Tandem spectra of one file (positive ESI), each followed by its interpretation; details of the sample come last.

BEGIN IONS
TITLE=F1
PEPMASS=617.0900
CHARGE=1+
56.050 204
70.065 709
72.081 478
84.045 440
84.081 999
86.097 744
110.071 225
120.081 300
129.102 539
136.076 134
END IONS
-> Small ions: 136.076 C8H10NO+, 129.102 C6H13N2O+, 120.081 C8H10N+, 110.071 C5H8N3+, 86.097 C5H12N+, 84.081 C5H10N+, 84.045 C4H6NO+, 72.081 C4H10N+, 70.065 C4H8N+, 56.050 C3H6N+. Often a marker: 120.081 (phenylalanine immonium), 110.071 (histidine immonium), 86.097 (leucine or isoleucine immonium); isomers are possible. No confident formula. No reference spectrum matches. Eluted at 207 s.

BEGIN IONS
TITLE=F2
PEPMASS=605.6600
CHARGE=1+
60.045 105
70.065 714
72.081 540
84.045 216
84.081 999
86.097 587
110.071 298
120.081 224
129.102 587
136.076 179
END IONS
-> Small ions: 136.076 C8H10NO+, 129.102 C6H13N2O+, 120.081 C8H10N+, 110.071 C5H8N3+, 86.097 C5H12N+, 84.081 C5H10N+, 84.045 C4H6NO+, 72.081 C4H10N+, 70.065 C4H8N+, 60.045 C2H6NO+. Often a marker: 136.076 (tyrosine immonium), 120.081 (phenylalanine immonium), 110.071 (histidine immonium); isomers are possible. No confident formula. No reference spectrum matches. Eluted at 205 s.

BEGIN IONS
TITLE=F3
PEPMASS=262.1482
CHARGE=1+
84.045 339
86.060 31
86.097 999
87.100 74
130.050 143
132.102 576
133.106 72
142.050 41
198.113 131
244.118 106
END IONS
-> Tentatively gamma-Glutamylleucine, CC(C)CC(NC(=O)CCC(N)C(=O)O)C(=O)O or a related isomer (C11H20N2O5, [M+H]+). Class: Carboxylic acids and derivatives. The selected precursor is its M+1 isotope peak. Estimated probability 0.65. Eluted at 66 s.

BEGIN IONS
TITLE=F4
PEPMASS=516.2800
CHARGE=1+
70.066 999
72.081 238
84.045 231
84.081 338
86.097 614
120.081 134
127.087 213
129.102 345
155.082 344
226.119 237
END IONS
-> Small ions: 155.082 C7H11N2O2+, 129.102 C6H13N2O+, 127.087 C6H11N2O+, 120.081 C8H10N+, 86.097 C5H12N+, 84.081 C5H10N+, 84.045 C4H6NO+, 72.081 C4H10N+, 70.066 C4H8N+. Often a marker: 86.097 (leucine or isoleucine immonium), 84.081 (lysine or pipecolate immonium), 84.045 (glutamate or glutamine fragment); isomers are possible. No confident formula. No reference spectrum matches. Eluted at 174 s.

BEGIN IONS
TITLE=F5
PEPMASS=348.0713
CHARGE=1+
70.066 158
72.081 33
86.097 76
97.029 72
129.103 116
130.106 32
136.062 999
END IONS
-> [M+H]+ of C10H14N5O7P; probably adenosine 5'-monophosphate, Nc1ncnc2c1ncn2C1OC(COP(=O)(O)O)C(O)C1O or a near isomer. Class: Purine nucleotides. Estimated probability 0.88. Eluted at 129 s.
Chance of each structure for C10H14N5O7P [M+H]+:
  39% adenosine 5'-monophosphate, Nc1ncnc2c1ncn2C1OC(COP(=O)(O)O)C(O)C1O
  3% 2'-Adenylic acid, Nc1ncnc2c1ncn2C1OC(CO)C(O)C1OP(=O)(O)O
  58% something else
Annotated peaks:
  70.066: C4H8N+
  86.097: C5H12N+
  97.029: C5H5O2+
  129.103: C6H13N2O+
  136.062: C5H6N5+

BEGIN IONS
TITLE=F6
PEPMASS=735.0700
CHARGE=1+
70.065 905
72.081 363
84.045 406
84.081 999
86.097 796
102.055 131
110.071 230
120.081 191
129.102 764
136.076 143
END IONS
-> Small ions: 136.076 C8H10NO+, 129.102 C6H13N2O+, 120.081 C8H10N+, 110.071 C5H8N3+, 102.055 C4H8NO2+, 86.097 C5H12N+, 84.081 C5H10N+, 84.045 C4H6NO+, 72.081 C4H10N+, 70.065 C4H8N+. Often a marker: 120.081 (phenylalanine immonium), 110.071 (histidine immonium), 86.097 (leucine or isoleucine immonium); isomers are possible. No confident formula. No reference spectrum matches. Eluted at 207 s.

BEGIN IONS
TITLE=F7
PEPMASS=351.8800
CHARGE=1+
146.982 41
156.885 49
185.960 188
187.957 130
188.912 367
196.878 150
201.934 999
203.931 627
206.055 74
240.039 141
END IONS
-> Likely inorganic or metal-containing ion. Estimated probability 0.80. Eluted at 16 s.

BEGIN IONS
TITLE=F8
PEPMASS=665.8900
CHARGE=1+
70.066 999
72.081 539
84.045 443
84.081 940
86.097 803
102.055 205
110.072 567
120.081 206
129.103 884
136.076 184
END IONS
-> Small ions: 136.076 C8H10NO+, 129.103 C6H13N2O+, 120.081 C8H10N+, 110.072 C5H8N3+, 102.055 C4H8NO2+, 86.097 C5H12N+, 84.081 C5H10N+, 84.045 C4H6NO+, 72.081 C4H10N+, 70.066 C4H8N+. Often a marker: 136.076 (tyrosine immonium), 120.081 (phenylalanine immonium), 110.072 (histidine immonium); isomers are possible. No confident formula. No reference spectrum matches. Eluted at 194 s.

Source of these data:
Organism: Mus musculus
Acquired on: Q Exactive
Extract: methanol-water (1:1)
Material: jejunum
Method: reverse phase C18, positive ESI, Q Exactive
Study: ABX 3D Mouse Plates 1-16
